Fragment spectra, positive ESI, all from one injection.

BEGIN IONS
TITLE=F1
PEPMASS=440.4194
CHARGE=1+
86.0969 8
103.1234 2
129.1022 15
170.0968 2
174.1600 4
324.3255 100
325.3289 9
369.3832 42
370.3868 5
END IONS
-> By mass alone: 129.1022 C6H13N2O+, 86.0969 C5H12N+. Retention 1286 s.

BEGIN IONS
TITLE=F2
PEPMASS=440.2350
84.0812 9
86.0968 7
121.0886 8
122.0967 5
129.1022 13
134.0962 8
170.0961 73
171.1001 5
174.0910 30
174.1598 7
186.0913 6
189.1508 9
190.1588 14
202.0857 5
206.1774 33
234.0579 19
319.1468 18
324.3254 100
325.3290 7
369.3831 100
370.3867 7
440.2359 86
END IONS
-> Likely formula C25H33N3O2S ([M+H]+, ion C25H34N3O2S+). Retention 1433 s.

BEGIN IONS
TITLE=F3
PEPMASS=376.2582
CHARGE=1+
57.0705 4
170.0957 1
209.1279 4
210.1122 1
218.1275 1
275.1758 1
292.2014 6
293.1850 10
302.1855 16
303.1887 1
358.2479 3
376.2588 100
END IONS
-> Composition C21H34N3O3+; not identified further. This scan alone may not settle the call. Retention 1275 s.

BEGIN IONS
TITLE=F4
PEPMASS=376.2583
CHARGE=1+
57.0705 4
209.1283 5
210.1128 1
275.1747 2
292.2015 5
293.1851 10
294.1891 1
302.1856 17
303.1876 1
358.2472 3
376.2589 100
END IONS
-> Composition C21H34N3O3+; not identified further. Retention 1365 s.

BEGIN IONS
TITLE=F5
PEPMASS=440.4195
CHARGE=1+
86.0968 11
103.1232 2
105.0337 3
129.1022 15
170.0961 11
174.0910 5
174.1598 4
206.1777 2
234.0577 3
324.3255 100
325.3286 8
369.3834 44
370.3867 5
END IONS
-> By mass alone: 129.1022 C6H13N2O+, 86.0968 C5H12N+. Retention 1367 s.

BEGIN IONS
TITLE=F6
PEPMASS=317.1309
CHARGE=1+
72.0449 3
83.0735 3
131.0490 3
146.0965 5 C10H12N+
157.0880 2
159.0674 3
160.0753 3
170.0962 100 C12H12N+
171.1025 10
172.0753 2
174.0911 45 C11H12NO+
175.0951 4
184.0755 2
186.0914 5 C12H12NO+
187.0625 2
202.0859 11 C12H12NO2+
203.0927 3
234.0579 27 C12H12NO2S+
235.0615 2
317.1313 29 C17H21N2O2S+ precursor
END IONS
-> Likely formula C17H20N2O2S ([M+H]+, ion C17H21N2O2S+). Likely class: Naphthalenes. Confidence 0.76. Retention 1242 s.

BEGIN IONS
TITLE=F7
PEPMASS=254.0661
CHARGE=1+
69.0704 6 C5H9+
87.0808 7 C5H11O+
88.0219 60 C3H6NS+
167.9934 100 C7H6NS2+
168.9967 5
236.0558 16 C12H14NS2+
254.0666 4 C12H16NOS2+ precursor
END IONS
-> Likely formula C12H15NOS2 ([M+H]+, ion C12H16NOS2+). Confidence 0.88. Retention 1394 s.
Chance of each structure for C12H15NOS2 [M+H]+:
- 0.04 4-(1,3-benzothiazol-2-ylsulfanyl)-2-methylbutan-2-ol, CC(C)(O)CCSc1nc2ccccc2s1
- 0.04 5-(1,3-benzothiazol-2-ylsulfanyl)pentan-1-ol, OCCCCCSc1nc2ccccc2s1
- 0.03 3-(1,3-benzothiazol-2-ylsulfanyl)pentan-3-ol, CCC(O)(CC)Sc1nc2ccccc2s1
- 0.89 other

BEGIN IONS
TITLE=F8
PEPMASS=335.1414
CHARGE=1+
72.0450 2 C3H6NO+
84.0812 29 C5H10N+
131.0493 3 C9H7O+
146.0962 4 C10H12N+
149.0230 2 C8H5O3+
157.0884 12 C11H11N+•
160.0756 2 C10H10NO+
170.0962 30 C12H12N+
171.1034 6
172.0755 34 C11H10NO+
173.0794 3
174.0911 39 C11H12NO+
175.0948 2
184.0752 2 C12H10NO+
186.0911 8 C12H12NO+
202.0860 8 C12H12NO2+
221.0504 2
234.0580 12 C12H12NO2S+
292.1237 8 C15H20N2O2S+•
317.1314 10
320.1184 9
335.1419 100 C17H23N2O3S+ precursor
END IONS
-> [M+H]+ of C17H22N2O3S; a weak lead is 1-[5-(dimethylamino)naphthalen-1-yl]sulfonylpiperidin-3-ol, CN(C)c1cccc2c(S(=O)(=O)N3CCCC(O)C3)cccc12 or something close to it. Confidence 0.52. Retention 1258 s.
Chance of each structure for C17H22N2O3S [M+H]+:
- 0.41 1-[5-(dimethylamino)naphthalen-1-yl]sulfonylpiperidin-3-ol, CN(C)c1cccc2c(S(=O)(=O)N3CCCC(O)C3)cccc12
- 0.17 1-[5-(dimethylamino)naphthalen-1-yl]sulfonylpiperidin-4-ol, CN(C)c1cccc2c(S(=O)(=O)N3CCC(O)CC3)cccc12
- 0.04 CN(C)c1cccc2c(S(=O)(=O)N3CCCC3CO)cccc12
- 0.38 other

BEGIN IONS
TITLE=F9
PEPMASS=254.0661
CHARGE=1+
69.0705 6 C5H9+
87.0808 8 C5H11O+
88.0219 73 C3H6NS+
167.9934 100 C7H6NS2+
168.9964 4
236.0558 17 C12H14NS2+
254.0662 4 C12H16NOS2+ precursor
END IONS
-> Likely formula C12H15NOS2 ([M+H]+, ion C12H16NOS2+). Likely class: Benzothiazoles. Confidence 0.88. Retention 1360 s.
Chance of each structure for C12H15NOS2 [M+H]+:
- 0.04 4-(1,3-benzothiazol-2-ylsulfanyl)-2-methylbutan-2-ol, CC(C)(O)CCSc1nc2ccccc2s1
- 0.04 5-(1,3-benzothiazol-2-ylsulfanyl)pentan-1-ol, OCCCCCSc1nc2ccccc2s1
- 0.03 3-(1,3-benzothiazol-2-ylsulfanyl)pentan-3-ol, CCC(O)(CC)Sc1nc2ccccc2s1
- 0.89 other

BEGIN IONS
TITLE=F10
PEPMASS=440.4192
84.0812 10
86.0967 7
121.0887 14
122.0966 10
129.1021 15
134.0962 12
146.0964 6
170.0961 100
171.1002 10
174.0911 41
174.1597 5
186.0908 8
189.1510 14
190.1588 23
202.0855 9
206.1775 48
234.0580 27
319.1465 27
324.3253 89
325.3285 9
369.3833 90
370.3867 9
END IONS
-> By mass alone: 146.0964 C10H12N+, 134.0962 C9H12N+, 129.1021 C6H13N2O+, 122.0966 C8H12N+, 86.0967 C5H12N+, 84.0812 C5H10N+. Retention 1432 s.

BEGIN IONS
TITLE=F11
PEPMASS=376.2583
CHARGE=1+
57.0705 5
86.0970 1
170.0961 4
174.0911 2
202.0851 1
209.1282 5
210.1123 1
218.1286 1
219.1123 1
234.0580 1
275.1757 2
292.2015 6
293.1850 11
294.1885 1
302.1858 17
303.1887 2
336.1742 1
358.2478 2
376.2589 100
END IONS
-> Composition C21H34N3O3+; not identified further. Retention 1397 s.

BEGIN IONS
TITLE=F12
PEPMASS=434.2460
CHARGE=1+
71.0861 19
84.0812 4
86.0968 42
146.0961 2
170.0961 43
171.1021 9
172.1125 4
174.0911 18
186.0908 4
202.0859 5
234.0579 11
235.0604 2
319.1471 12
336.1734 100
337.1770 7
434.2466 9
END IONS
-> Likely formula C23H35N3O3S ([M+H]+, ion C23H36N3O3S+). Retention 1385 s.

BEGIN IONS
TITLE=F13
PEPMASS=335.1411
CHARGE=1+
84.0812 19 C5H10N+
86.0968 1
131.0490 1
146.0958 2 C10H12N+
157.0883 14 C11H11N+•
158.0913 1
159.0672 1
170.0961 44 C12H12N+
171.1032 5
172.0753 13 C11H10NO+
174.0911 18 C11H12NO+
175.0952 1
184.0751 1
186.0910 5 C12H12NO+
202.0860 4 C12H12NO2+
221.0502 2
234.0578 9
292.1237 5 C15H20N2O2S+•
317.1310 10
320.1180 6
321.1222 1
335.1418 100 C17H23N2O3S+ precursor
END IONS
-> [M+H]+ of C17H22N2O3S; a weak lead is 1-[5-(dimethylamino)naphthalen-1-yl]sulfonylpiperidin-3-ol, CN(C)c1cccc2c(S(=O)(=O)N3CCCC(O)C3)cccc12 or something close to it. Likely class: Naphthalenes. Confidence 0.52. Retention 1332 s.
Chance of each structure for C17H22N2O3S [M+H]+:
- 0.41 1-[5-(dimethylamino)naphthalen-1-yl]sulfonylpiperidin-3-ol, CN(C)c1cccc2c(S(=O)(=O)N3CCCC(O)C3)cccc12
- 0.17 1-[5-(dimethylamino)naphthalen-1-yl]sulfonylpiperidin-4-ol, CN(C)c1cccc2c(S(=O)(=O)N3CCC(O)CC3)cccc12
- 0.04 CN(C)c1cccc2c(S(=O)(=O)N3CCCC3CO)cccc12
- 0.38 other

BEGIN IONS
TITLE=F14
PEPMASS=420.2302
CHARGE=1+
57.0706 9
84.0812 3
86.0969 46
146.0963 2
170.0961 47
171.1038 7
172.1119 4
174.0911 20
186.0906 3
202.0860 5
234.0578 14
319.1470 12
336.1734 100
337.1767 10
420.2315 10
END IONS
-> Likely formula C22H33N3O3S ([M+H]+, ion C22H34N3O3S+). Retention 1251 s.

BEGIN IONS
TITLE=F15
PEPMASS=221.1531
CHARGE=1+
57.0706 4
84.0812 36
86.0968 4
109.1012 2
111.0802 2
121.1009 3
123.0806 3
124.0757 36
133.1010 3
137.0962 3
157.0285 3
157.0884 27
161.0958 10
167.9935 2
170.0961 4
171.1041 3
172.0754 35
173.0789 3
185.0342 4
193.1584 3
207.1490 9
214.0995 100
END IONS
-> By mass alone: 84.0812 C5H10N+. Retention 1261 s.

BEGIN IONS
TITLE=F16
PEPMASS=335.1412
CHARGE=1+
84.0812 27 C5H10N+
86.0968 6 C5H12N+
109.1014 1
123.0804 1
131.0491 3 C9H7O+
146.0963 1
157.0884 14 C11H11N+•
166.9851 3
168.9815 3
170.0961 61 C12H12N+
171.1034 5
172.0755 13 C11H10NO+
174.0911 28 C11H12NO+
186.0907 7
202.0861 5 C12H12NO2+
221.0502 1
234.0577 12
292.1236 4
317.1308 9
319.1480 3
320.1181 7
335.1419 100 C17H23N2O3S+ precursor
END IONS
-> [M+H]+ of C17H22N2O3S; a weak lead is 1-[5-(dimethylamino)naphthalen-1-yl]sulfonylpiperidin-3-ol, CN(C)c1cccc2c(S(=O)(=O)N3CCCC(O)C3)cccc12 or something close to it. Likely class: Naphthalenes. Confidence 0.52. Retention 1377 s.
Chance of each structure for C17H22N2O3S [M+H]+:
- 0.41 1-[5-(dimethylamino)naphthalen-1-yl]sulfonylpiperidin-3-ol, CN(C)c1cccc2c(S(=O)(=O)N3CCCC(O)C3)cccc12
- 0.17 1-[5-(dimethylamino)naphthalen-1-yl]sulfonylpiperidin-4-ol, CN(C)c1cccc2c(S(=O)(=O)N3CCC(O)CC3)cccc12
- 0.04 CN(C)c1cccc2c(S(=O)(=O)N3CCCC3CO)cccc12
- 0.38 other

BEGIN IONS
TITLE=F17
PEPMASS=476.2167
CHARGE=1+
57.0705 3
71.0861 6 C5H11+
89.0601 12
120.0556 3
133.0647 3
133.0858 4
135.0804 18 C9H11O+
136.0504 50 C6H6N3O+
145.0648 2
147.0799 4
159.0800 2
161.0957 8 C11H13O+
170.0960 6 C12H12N+
171.1003 2
173.0958 25 C12H13O+
176.0816 13 C9H10N3O+
191.1064 100 C12H15O2+
192.0764 22 C9H10N3O2+
192.1091 5
286.1181 33
326.1495 56
327.1520 4
END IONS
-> Likely formula C27H29N3O5 ([M+H]+, ion C27H30N3O5+). Confidence 0.81. Retention 1249 s.
Chance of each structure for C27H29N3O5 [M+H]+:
- 0.21 CC(C)(c1ccc(OCC(O)COn2nnc3ccccc32)cc1)c1ccc(OCC2CO2)cc1 (in silico)
- 0.79 other

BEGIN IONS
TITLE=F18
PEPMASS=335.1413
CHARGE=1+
84.0812 19 C5H10N+
131.0486 1
146.0962 2 C10H12N+
157.0884 16 C11H11N+•
158.0914 1
159.0676 1
160.0752 1
170.0961 41 C12H12N+
171.1029 5 C9H15O3+
172.0753 13 C11H10NO+
174.0911 15 C11H12NO+
184.0752 1
186.0911 4 C12H12NO+
202.0858 4 C12H12NO2+
221.0496 1
234.0579 9
292.1233 5
317.1313 10
320.1183 6
335.1418 100 C17H23N2O3S+ precursor
END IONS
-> [M+H]+ of C17H22N2O3S; a weak lead is 1-[5-(dimethylamino)naphthalen-1-yl]sulfonylpiperidin-3-ol, CN(C)c1cccc2c(S(=O)(=O)N3CCCC(O)C3)cccc12 or something close to it. Likely class: Naphthalenes. Confidence 0.52. Retention 1287 s.
Chance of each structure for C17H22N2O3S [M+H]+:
- 0.41 1-[5-(dimethylamino)naphthalen-1-yl]sulfonylpiperidin-3-ol, CN(C)c1cccc2c(S(=O)(=O)N3CCCC(O)C3)cccc12
- 0.17 1-[5-(dimethylamino)naphthalen-1-yl]sulfonylpiperidin-4-ol, CN(C)c1cccc2c(S(=O)(=O)N3CCC(O)CC3)cccc12
- 0.04 CN(C)c1cccc2c(S(=O)(=O)N3CCCC3CO)cccc12
- 0.38 other

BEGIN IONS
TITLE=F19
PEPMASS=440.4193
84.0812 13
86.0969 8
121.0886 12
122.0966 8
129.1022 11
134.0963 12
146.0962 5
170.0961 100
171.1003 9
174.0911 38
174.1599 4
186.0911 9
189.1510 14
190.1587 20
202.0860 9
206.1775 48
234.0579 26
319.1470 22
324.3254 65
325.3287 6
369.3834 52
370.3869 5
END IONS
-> By mass alone: 134.0963 C9H12N+, 129.1022 C6H13N2O+, 122.0966 C8H12N+, 86.0969 C5H12N+, 84.0812 C5H10N+. Retention 1397 s.

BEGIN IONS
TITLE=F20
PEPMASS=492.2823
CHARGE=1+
57.0705 15 C4H9+
69.0704 4
71.0861 27 C5H11+
73.0653 4
86.0969 3
89.0601 81 C4H9O2+
113.1327 5 C8H17+
117.0911 3
133.0858 39 C6H13O3+
157.1583 4 C10H21O+
170.0962 9 C12H12N+
174.0919 5 C11H12NO+
177.1119 11 C8H17O4+
201.1846 7 C12H25O2+
226.1547 100
227.1589 5
283.1745 6
329.1848 4
336.1736 8
373.2366 2
374.2427 2
395.2995 3
END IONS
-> Likely formula C20H42O10S ([M+NH4]+, ion C20H46NO10S+). Confidence 0.87. Retention 1244 s.
Chance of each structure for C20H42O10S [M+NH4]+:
- 0.61 CCCCCCCCOCCOCCOCCOCCOCCOCCOS(=O)(=O)O
- 0.39 other

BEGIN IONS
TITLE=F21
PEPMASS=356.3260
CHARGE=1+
86.0968 5 C5H12N+
103.1231 3
129.1022 25 C6H13N2O+
174.1599 10 C8H20N3O+
240.2318 100 C15H30NO+
241.2351 7
285.2896 58
286.2929 5
356.3274 3 C20H42N3O2+ precursor
END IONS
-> Ion formula probably C20H42N3O2+. Confidence 0.52. Retention 1426 s.

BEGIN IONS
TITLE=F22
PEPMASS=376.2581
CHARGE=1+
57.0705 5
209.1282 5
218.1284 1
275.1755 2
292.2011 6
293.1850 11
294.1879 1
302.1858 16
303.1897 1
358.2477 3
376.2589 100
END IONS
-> Composition C21H34N3O3+; not identified further. Retention 1329 s.

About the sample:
Source given for the study: environmental samples
Run details: method: carboxylic derivatization
Study: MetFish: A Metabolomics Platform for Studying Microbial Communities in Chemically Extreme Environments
